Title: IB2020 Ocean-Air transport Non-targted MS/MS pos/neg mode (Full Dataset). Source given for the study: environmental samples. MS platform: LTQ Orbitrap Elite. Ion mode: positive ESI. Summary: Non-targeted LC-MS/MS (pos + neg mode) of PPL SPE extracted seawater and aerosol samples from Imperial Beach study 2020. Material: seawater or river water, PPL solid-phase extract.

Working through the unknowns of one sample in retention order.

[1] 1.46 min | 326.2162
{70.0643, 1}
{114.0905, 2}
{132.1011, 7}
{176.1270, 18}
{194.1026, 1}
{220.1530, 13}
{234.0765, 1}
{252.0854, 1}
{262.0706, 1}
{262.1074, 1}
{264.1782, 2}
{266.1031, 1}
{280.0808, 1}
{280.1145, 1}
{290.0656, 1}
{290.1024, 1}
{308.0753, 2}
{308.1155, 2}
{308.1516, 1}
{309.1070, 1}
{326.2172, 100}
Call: Candidate ion formulas, none certain: C14H32NO7+ 0.55. If C14H32NO7+: peaks explained: 264.1782 C12H26NO5+, 220.1530 C10H22NO4+, 176.1270 C8H18NO3+.

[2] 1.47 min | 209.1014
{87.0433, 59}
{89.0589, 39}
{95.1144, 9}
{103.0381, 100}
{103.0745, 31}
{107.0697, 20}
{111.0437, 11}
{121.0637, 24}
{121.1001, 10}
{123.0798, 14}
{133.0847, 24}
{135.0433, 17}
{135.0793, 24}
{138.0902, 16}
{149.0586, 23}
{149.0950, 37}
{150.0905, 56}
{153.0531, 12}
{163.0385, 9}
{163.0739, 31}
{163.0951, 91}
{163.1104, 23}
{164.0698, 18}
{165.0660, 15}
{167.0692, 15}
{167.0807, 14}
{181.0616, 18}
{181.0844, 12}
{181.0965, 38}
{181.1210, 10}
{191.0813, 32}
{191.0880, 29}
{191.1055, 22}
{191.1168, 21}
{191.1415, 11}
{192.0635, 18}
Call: Mass differences fit CH2O2 to 163.0951. Candidate ion formulas, none certain: C8H17O6+ 0.91. If right, neutral C8H16O6, [M+H]+. If C8H17O6+: assigned ions: 163.0951 C7H15O4+, 133.0847 C6H13O3+, 111.0437 C6H7O2+, 107.0697 C4H11O3+, 103.0745 C5H11O2+, 103.0381 C4H7O3+, 89.0589 C4H9O2+, 87.0433 C4H7O2+.

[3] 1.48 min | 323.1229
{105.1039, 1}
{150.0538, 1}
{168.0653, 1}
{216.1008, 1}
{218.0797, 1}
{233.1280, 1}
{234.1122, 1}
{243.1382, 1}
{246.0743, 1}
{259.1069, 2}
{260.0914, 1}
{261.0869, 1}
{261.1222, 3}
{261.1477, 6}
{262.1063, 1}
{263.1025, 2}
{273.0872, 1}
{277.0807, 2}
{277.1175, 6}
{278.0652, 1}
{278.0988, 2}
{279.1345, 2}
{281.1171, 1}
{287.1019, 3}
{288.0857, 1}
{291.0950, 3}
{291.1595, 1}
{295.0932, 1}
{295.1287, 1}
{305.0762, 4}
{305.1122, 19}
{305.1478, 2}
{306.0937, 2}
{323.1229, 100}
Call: Ion formula C15H19N2O6+; adduct and structure open.

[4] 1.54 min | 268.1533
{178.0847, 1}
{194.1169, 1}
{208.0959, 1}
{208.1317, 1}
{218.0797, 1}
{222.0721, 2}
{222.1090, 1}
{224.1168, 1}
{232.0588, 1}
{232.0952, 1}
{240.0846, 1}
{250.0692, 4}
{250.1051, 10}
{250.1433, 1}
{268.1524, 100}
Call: Ion formula C14H22NO4+; adduct and structure open. This scan alone may not settle the call.

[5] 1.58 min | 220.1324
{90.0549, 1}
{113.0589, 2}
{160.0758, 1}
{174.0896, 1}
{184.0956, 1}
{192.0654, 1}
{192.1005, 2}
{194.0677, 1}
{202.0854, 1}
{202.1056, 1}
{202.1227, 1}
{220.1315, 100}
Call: Ion formula C13H18NO2+; adduct and structure open.

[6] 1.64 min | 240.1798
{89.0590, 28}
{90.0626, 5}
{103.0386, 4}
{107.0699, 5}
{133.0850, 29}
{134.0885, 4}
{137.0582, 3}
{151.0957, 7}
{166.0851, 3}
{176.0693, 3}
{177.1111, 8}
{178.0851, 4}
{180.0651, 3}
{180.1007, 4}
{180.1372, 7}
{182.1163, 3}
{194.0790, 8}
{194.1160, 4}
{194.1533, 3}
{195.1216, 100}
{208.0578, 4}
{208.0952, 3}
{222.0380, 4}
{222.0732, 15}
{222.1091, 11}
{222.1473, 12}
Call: C10H26NO5+; most likely C10H22O5 as [M+NH4]+. No structure assigned. Class: Organooxygen compounds. This scan alone may not settle the call. Confidence 0.78.
Peak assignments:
  89.0590 C4H9O2+
  107.0699 C4H11O3+
  151.0957 C6H15O4+ (loss of C4H11NO)
  177.1111 C8H17O4+ (loss of C2H9NO)
  195.1216 C8H19O5+ (loss of C2H7N)
Structure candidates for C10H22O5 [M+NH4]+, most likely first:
  3,6,9,12-Tetraoxatetradecan-1-ol, CCOCCOCCOCCOCCO, p=0.35
  something else, p=0.65

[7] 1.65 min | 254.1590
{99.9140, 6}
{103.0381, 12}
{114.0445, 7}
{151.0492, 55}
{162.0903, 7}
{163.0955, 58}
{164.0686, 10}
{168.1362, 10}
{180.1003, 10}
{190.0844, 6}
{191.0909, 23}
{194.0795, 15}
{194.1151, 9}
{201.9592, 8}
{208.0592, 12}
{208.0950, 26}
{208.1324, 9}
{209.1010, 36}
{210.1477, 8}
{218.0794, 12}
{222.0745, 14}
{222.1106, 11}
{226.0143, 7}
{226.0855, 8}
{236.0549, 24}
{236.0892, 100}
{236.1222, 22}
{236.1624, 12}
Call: Ion formula C10H24NO6+; adduct and structure open. This scan alone may not settle the call.

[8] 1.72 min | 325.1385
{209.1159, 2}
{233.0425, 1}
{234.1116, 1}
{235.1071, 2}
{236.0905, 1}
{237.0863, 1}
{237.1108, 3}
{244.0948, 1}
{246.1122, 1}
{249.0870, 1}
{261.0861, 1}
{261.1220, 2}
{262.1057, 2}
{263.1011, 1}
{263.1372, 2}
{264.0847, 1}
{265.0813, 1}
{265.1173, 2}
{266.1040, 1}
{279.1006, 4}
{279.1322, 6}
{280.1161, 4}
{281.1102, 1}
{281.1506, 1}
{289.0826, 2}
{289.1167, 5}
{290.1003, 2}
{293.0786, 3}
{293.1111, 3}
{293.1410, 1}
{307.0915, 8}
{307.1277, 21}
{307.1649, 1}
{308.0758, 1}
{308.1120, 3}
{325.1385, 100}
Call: C15H21N2O6+; most likely C15H20N2O6 as [M+H]+. No structure assigned. Confidence 0.79.
Peak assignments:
  209.1159 C12H17O3+
  236.0905 C12H14NO4+ (loss of C3H7NO2)
  237.0863 C11H13N2O4+ (loss of C4H8O2)
  237.1108 C13H17O4+ (loss of C2H4N2O2)
  244.0948 C14H14NO3+ (loss of CH7NO3)
  261.0861 C13H13N2O4+ (loss of C2H8O2)
  261.1220 C14H17N2O3+ (loss of CH2O2 + H2O)
  262.1057 C14H16NO4+ (loss of CH5NO2)
  263.1011 C13H15N2O4+ (loss of C2H6O2)
  263.1372 C14H19N2O3+ (loss of CH2O3)
  264.0847 C13H14NO5+ (loss of C2H7NO)
  265.1173 C13H17N2O4+ (loss of C2H4O2)
  279.1322 C14H19N2O4+ (loss of CH2O2)
  280.1161 C14H18NO5+ (loss of CH3NO)
  289.1167 C15H17N2O4+ (loss of 2 H2O)
  290.1003 C15H16NO5+ (loss of H2O + NH3)
  293.1111 C14H17N2O5+ (loss of CH4O)
  307.1277 C15H19N2O5+ (loss of H2O)
  325.1385 precursor

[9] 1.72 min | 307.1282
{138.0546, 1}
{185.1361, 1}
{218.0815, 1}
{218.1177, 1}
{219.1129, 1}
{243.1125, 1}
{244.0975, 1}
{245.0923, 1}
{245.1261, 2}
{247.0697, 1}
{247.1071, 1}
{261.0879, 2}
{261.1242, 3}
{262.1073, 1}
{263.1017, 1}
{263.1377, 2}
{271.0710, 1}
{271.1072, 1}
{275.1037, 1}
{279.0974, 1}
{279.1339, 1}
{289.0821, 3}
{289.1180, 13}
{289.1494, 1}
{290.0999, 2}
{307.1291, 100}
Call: Mass differences fit NH3 to 290.0999, CO2 to 263.1377.

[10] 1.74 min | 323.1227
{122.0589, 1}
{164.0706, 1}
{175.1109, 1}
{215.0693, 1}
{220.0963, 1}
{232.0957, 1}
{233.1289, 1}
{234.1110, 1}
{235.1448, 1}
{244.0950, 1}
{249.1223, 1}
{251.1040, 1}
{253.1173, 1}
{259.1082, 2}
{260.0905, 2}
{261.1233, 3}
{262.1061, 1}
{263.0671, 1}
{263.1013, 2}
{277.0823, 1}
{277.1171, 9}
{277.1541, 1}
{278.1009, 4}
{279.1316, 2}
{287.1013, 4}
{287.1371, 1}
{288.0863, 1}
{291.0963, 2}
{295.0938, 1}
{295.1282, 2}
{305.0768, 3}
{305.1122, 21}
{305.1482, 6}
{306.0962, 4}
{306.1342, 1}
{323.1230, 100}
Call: Ion formula C15H19N2O6+; adduct and structure open.

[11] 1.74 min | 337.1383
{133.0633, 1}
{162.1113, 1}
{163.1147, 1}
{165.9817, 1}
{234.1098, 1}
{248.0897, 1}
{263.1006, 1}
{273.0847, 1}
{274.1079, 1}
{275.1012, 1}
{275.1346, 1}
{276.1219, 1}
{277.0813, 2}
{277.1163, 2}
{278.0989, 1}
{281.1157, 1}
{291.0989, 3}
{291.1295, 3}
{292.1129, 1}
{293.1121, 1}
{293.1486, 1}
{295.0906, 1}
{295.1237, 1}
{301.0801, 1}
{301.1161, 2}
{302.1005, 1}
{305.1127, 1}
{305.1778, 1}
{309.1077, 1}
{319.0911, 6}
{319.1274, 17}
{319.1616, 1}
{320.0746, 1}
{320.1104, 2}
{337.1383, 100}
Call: Tentative composition C16H21N2O6+. Confidence 0.85.
Peak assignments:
  162.1113 C7H16NO3+
  248.0897 C13H14NO4+ (loss of C3H7NO2)
  263.1006 C13H15N2O4+ (loss of C3H6O2)
  273.0847 C14H13N2O4+ (loss of C2H8O2)
  275.1012 C14H15N2O4+ (loss of C2H6O2)
  277.1163 C14H17N2O4+ (loss of C2H4O2)
  293.1121 C14H17N2O5+ (loss of C2H4O)
  293.1486 C15H21N2O4+ (loss of CO2)
  295.0906 C13H15N2O6+ (loss of C3H6)
  301.1161 C16H17N2O4+ (loss of 2 H2O)
  302.1005 C16H16NO5+ (loss of H2O + NH3)
  319.1274 C16H19N2O5+ (loss of H2O)
  320.1104 C16H18NO6+ (loss of NH3)
  337.1383 precursor

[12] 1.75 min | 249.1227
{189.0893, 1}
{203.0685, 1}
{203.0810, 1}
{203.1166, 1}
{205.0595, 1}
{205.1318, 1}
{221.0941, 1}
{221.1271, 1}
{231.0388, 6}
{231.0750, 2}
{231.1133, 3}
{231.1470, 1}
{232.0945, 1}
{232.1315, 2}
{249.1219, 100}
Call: Ion formula C13H17N2O3+; adduct and structure open. This scan alone may not settle the call.

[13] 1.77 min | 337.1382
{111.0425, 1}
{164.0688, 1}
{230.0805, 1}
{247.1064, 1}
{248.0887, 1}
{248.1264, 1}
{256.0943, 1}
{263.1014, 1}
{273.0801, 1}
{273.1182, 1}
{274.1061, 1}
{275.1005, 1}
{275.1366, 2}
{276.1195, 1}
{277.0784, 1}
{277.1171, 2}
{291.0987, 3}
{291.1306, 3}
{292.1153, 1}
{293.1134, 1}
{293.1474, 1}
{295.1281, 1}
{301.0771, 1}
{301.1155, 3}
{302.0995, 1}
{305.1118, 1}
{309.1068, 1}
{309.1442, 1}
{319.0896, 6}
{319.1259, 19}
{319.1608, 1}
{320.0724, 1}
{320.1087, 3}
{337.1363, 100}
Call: Tentative composition C16H21N2O6+. Confidence 0.85.
Peak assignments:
  263.1014 C13H15N2O4+ (loss of C3H6O2)
  274.1061 C15H16NO4+ (loss of CH5NO2)
  275.1005 C14H15N2O4+ (loss of C2H6O2)
  275.1366 C15H19N2O3+ (loss of CH2O3)
  277.1171 C14H17N2O4+ (loss of C2H4O2)
  292.1153 C15H18NO5+ (loss of CH3NO)
  293.1474 C15H21N2O4+ (loss of CO2)
  301.1155 C16H17N2O4+ (loss of 2 H2O)
  302.0995 C16H16NO5+ (loss of H2O + NH3)
  305.1118 C15H17N2O5+ (loss of CH4O)
  309.1068 C14H17N2O6+ (loss of C2H4)
  319.1259 C16H19N2O5+ (loss of H2O)
  337.1363 precursor

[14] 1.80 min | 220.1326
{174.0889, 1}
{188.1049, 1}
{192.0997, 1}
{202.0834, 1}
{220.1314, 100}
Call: C13H18NO2+; most likely C13H17NO2 as [M+H]+. No structure assigned. Confidence 0.89.
Peak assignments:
  188.1049 C12H14NO+ (loss of CH4O)
  192.0997 C11H14NO2+ (loss of C2H4)
  220.1314 precursor
Structure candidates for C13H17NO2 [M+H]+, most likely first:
  ethyl 5-cyclopropyl-2-ethylpyridine-3-carboxylate, CCOC(=O)c1cc(C2CC2)cnc1CC, p=0.14
  something else, p=0.86

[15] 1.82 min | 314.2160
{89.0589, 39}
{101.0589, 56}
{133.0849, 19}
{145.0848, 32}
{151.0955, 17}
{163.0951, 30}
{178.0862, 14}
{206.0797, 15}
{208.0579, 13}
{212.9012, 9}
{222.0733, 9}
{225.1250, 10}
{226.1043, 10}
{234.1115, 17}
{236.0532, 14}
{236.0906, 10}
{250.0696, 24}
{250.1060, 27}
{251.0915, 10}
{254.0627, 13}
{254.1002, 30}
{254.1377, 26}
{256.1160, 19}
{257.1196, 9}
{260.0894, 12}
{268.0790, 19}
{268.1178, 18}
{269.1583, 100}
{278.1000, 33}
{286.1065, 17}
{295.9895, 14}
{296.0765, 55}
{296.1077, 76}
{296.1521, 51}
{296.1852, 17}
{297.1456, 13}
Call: C13H32NO7+; most likely C13H28O7 as [M+NH4]+. No structure assigned.

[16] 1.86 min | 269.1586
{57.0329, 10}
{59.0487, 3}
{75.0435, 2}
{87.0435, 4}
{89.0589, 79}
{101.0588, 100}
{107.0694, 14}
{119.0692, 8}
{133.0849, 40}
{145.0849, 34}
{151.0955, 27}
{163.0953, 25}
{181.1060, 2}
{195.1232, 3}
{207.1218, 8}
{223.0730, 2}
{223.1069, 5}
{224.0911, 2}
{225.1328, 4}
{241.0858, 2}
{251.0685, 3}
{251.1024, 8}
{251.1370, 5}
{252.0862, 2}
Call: Candidate ion formulas, none certain: C11H25O7+ 0.74. If right, neutral C11H24O7, [M+H]+. If C11H25O7+: main product ions: 207.1218 C9H19O5+, 163.0953 C7H15O4+, 151.0955 C6H15O4+, 145.0849 C7H13O3+, 133.0849 C6H13O3+, 119.0692 C5H11O3+, 107.0694 C4H11O3+, 101.0588 C5H9O2+, 89.0589 C4H9O2+, 57.0329 C3H5O+.
